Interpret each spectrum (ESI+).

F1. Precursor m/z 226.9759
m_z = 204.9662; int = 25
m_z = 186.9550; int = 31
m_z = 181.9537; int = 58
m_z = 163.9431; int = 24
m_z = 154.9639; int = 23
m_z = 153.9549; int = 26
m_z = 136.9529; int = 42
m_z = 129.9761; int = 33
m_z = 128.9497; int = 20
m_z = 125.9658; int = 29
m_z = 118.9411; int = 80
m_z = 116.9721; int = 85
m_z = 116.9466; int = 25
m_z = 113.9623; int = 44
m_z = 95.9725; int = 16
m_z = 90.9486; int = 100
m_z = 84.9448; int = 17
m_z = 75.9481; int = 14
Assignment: Ion formula probably C6H6ClN2NaO2P+. RT 13 s.

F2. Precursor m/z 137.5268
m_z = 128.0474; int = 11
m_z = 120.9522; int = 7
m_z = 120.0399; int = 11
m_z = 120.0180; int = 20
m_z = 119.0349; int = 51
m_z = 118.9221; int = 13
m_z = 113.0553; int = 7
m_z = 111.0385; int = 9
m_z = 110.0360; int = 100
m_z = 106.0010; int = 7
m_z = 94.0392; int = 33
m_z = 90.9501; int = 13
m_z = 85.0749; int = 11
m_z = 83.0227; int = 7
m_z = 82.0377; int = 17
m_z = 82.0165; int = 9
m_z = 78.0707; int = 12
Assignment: Not annotated. RT 24 s.

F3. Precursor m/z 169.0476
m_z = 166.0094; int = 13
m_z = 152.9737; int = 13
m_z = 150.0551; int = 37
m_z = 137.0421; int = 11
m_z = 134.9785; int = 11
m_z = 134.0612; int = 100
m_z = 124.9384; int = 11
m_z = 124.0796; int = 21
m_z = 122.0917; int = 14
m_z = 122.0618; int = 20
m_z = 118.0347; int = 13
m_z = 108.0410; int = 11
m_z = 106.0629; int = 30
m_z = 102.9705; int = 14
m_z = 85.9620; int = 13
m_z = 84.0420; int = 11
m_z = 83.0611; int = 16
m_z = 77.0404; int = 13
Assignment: No confident match or formula. RT 26 s.

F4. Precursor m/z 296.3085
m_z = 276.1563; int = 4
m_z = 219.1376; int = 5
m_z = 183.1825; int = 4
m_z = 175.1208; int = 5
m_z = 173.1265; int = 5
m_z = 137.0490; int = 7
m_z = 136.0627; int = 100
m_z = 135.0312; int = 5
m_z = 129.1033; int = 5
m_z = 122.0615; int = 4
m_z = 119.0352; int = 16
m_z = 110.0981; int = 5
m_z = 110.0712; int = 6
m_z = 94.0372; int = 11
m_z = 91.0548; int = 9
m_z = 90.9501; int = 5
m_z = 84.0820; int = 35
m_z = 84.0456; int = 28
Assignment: Low-mass fragments fit 84.0820 C5H10N+, 84.0456 C4H6NO+. Possible markers: 84.0820 (lysine or pipecolate immonium), 84.0456 (glutamate or glutamine fragment). RT 131 s.

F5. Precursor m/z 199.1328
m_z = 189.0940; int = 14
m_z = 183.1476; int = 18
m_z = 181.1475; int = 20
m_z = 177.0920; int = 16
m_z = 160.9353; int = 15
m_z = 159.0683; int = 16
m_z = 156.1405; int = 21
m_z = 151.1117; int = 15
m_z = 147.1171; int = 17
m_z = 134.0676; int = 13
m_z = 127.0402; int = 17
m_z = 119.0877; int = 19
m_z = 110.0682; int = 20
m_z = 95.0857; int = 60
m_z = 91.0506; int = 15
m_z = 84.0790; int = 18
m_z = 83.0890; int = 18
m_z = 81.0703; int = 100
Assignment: Unknown. RT 148 s.

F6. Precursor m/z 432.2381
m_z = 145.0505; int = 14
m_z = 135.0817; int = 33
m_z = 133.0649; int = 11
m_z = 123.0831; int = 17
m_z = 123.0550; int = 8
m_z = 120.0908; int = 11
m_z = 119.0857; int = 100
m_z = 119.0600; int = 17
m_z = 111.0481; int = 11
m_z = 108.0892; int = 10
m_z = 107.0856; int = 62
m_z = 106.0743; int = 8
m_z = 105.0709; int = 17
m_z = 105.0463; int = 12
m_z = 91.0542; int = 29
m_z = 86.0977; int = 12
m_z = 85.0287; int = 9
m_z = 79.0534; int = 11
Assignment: Ion formula probably C24H34NO6+. Estimated probability 0.59. RT 172 s.
Fragment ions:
145.0505 = C6H9O4+
135.0817 = C9H11O+
133.0649 = C9H9O+
119.0857 = C9H11+
107.0856 = C8H11+
105.0709 = C8H9+
91.0542 = C7H7+
86.0977 = C5H12N+
85.0287 = C4H5O2+
79.0534 = C6H7+

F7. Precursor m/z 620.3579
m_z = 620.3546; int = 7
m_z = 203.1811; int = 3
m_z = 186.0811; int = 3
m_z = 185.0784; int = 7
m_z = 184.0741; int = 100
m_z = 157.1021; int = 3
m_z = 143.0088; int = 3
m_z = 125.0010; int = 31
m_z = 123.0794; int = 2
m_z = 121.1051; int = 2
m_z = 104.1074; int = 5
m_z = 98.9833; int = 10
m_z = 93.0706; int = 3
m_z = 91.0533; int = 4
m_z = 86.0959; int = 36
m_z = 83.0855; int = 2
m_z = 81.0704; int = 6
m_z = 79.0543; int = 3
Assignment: Low-mass fragments fit 104.1074 C5H14NO+, 86.0959 C5H12N+. RT 177 s.

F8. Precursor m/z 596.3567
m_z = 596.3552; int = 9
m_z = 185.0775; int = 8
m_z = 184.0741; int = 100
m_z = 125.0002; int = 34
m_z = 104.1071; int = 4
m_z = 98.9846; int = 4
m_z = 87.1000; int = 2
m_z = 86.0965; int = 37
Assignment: Probably PC 20:1;O2, C28H54NO10P, as [M+H]+. Estimated probability 0.78. RT 180 s.
Fragment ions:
596.3552 = C28H55NO10P+ (precursor)
98.9846 = H4O4P+
86.0965 = C5H12N+

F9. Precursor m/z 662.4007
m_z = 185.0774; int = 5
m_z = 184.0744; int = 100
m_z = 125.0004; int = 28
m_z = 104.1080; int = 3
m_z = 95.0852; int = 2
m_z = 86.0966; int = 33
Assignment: Ion formula probably C33H61NO10P+. RT 191 s.
Fragment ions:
86.0966 = C5H12N+

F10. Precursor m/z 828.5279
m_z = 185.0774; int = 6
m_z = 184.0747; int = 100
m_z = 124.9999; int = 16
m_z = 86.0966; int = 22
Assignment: Ion formula probably C42H80NNaO11P+. Another ion of the same compound would help confirm this. Estimated probability 0.79. RT 243 s.
Fragment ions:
86.0966 = C5H12N+

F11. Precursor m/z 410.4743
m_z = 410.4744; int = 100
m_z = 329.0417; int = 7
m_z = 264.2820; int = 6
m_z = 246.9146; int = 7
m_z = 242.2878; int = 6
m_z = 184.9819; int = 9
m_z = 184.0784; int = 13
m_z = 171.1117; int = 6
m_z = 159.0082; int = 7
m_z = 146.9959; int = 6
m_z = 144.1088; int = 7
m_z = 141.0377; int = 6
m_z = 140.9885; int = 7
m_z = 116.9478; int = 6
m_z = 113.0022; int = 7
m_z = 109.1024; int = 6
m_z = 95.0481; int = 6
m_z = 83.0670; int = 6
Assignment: Ion formula probably C28H60N+. This scan alone may not settle the call. RT 291 s.

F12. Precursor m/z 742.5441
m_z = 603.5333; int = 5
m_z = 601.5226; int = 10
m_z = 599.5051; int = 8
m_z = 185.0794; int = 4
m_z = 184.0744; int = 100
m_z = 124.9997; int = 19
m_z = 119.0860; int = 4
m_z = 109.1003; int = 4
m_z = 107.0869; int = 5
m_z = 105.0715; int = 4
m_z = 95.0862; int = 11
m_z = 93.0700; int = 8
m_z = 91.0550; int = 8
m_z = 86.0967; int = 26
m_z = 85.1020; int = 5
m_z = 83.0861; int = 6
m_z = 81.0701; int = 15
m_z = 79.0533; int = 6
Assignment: The ion is C41H77NO8P+. This scan alone may not settle the call. Estimated probability 0.92. RT 349 s.
Fragment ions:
601.5226 = C39H69O4+
599.5051 = C39H67O4+
119.0860 = C9H11+
107.0869 = C8H11+
105.0715 = C8H9+
95.0862 = C7H11+
93.0700 = C7H9+
91.0550 = C7H7+
86.0967 = C5H12N+
85.1020 = C6H13+
83.0861 = C6H11+
81.0701 = C6H9+
79.0533 = C6H7+

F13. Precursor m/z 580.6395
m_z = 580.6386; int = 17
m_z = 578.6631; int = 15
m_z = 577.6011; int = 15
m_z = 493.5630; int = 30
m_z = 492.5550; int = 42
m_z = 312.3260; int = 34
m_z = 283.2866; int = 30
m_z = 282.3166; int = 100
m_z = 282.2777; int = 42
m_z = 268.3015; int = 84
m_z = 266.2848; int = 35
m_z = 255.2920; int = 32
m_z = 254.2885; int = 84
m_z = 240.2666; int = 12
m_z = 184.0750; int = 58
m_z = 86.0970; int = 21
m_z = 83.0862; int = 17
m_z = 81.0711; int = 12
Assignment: Low-mass fragments fit 86.0970 C5H12N+, 83.0862 C6H11+, 81.0711 C6H9+. RT 443 s.

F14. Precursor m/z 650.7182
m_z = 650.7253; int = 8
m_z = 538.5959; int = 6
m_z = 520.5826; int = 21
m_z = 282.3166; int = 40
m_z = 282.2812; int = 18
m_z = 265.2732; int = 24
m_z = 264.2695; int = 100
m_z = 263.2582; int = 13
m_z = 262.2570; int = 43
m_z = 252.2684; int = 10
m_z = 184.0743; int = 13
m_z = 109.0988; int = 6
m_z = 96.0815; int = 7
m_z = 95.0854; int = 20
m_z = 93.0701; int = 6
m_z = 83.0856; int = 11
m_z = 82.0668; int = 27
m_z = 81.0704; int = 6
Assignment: Ion formula probably C44H92NO+. RT 450 s.

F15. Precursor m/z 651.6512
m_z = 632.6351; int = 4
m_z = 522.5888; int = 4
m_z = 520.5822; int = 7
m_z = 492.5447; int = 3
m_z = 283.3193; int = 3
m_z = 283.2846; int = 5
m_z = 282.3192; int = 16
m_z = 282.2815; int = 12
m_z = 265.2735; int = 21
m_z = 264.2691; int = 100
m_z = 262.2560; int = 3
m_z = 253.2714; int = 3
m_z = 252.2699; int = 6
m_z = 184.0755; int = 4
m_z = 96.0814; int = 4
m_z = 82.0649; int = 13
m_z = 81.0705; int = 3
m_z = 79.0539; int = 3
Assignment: Probably Cer 42:1;O2, C42H83NO3, as [M+H]+. What was isolated is the M+1 isotope of that ion. Estimated probability 0.76. RT 463 s.

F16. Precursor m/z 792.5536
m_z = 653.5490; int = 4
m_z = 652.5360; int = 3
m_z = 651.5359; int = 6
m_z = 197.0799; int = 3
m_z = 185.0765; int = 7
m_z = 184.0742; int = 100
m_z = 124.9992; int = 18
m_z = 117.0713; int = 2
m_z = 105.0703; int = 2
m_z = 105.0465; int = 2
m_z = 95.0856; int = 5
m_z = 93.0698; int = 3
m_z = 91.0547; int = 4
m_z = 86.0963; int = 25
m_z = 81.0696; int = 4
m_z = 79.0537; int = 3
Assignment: Ion formula probably C43H80NNaO8P+. Another ion of the same compound would help confirm this. Estimated probability 0.67. RT 501 s.
Fragment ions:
95.0856 = C7H11+
86.0963 = C5H12N+

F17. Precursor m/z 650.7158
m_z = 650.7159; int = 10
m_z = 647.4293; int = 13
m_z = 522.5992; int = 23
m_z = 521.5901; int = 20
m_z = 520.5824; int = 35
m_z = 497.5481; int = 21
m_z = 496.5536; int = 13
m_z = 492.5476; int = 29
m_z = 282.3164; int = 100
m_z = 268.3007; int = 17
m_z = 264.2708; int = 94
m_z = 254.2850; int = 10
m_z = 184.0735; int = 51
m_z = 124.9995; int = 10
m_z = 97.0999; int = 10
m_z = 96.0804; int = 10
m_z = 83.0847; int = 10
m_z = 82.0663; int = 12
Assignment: Low-mass fragments fit 97.0999 C7H13+, 83.0847 C6H11+, 82.0663 C5H8N+. RT 510 s.

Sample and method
Species: Mus musculus
Mass spectrometer: maXis
Preparation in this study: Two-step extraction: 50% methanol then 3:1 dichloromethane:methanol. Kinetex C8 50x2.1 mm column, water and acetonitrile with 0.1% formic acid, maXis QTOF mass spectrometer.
Run details: material: heart tissue; health: chronic Trypanosoma cruzi infection (Chagas disease)
Title: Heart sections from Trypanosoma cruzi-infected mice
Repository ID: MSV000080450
